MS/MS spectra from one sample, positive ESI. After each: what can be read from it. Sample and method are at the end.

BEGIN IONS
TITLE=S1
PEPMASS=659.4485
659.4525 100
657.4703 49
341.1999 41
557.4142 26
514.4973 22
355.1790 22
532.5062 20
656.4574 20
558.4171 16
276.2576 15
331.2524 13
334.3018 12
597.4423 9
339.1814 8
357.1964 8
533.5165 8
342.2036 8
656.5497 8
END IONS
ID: Unassigned. Elutes at 9.6 min.

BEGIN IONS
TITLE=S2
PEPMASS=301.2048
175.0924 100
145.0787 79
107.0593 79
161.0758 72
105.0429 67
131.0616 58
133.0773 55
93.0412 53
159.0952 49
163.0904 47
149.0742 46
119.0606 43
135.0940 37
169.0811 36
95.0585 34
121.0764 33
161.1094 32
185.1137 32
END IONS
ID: Unknown. Elutes at 9.1 min.

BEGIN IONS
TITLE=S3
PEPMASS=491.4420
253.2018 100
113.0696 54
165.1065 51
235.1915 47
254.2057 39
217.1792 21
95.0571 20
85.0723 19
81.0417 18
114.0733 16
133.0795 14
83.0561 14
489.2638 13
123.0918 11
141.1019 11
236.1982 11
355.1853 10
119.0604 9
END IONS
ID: By mass alone: 141.1019 C7H13N2O+, 123.0918 C7H11N2+, 119.0604 C7H7N2+. Elutes at 10.8 min.

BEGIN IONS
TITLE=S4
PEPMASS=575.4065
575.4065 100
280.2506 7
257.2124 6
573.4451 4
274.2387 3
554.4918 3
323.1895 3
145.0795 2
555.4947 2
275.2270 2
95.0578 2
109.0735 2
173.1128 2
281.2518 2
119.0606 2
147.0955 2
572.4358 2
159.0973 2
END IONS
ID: By mass alone: 119.0606 C7H7N2+. Elutes at 10.0 min.

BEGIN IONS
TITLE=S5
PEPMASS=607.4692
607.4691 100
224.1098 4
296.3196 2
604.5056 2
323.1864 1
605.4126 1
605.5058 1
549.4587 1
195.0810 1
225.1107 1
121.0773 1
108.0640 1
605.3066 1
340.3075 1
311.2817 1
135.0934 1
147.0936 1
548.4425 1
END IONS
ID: Ion formula probably C38H64NaO4+. A better scan would help confirm this. Elutes at 11.5 min.

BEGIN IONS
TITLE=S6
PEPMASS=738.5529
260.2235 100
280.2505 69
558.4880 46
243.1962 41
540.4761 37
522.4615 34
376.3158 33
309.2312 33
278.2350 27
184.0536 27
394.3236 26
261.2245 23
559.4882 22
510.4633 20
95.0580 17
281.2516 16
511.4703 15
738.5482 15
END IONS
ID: Losses from the precursor: C6H12O6 to 558.4880. Elutes at 9.1 min.

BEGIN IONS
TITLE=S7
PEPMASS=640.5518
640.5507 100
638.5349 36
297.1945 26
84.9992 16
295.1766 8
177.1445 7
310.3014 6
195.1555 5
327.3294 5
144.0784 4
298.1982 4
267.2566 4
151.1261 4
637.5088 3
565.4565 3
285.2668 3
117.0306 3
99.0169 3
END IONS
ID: Unassigned. Elutes at 11.2 min.

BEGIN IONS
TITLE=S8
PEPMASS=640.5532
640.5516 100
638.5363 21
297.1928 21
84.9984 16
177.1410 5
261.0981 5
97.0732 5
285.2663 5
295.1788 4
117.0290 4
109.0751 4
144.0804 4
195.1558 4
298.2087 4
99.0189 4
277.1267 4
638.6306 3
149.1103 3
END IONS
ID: By mass alone: 144.0804 C10H10N+, 99.0189 C3H3N2O2+. Elutes at 11.8 min.

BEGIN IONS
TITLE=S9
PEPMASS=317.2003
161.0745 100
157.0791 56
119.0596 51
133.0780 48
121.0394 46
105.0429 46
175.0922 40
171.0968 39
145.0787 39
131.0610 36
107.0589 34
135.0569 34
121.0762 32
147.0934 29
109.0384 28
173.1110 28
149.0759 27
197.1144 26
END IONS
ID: No confident match or formula. Elutes at 9.4 min.

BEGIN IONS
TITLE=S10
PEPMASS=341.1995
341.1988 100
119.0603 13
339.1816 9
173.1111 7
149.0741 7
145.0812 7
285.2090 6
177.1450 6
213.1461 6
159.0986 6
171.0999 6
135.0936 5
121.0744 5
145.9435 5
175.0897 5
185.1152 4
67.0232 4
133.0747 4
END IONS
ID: By mass alone: 119.0603 C7H7N2+. Elutes at 9.0 min.

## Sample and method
Sample origin: Sarcophyton glaucum
Mass spectrometer: maXis
This injection: genotype: clade D; material: soft coral tissue, dried; method: C18 reverse phase, ESI positive, maXis; extract: dichloromethane-methanol (1:1); latitude and longitude as deposited: 7.21 N, 134.38 E
Project: Sarcophyton coral samples from Palau
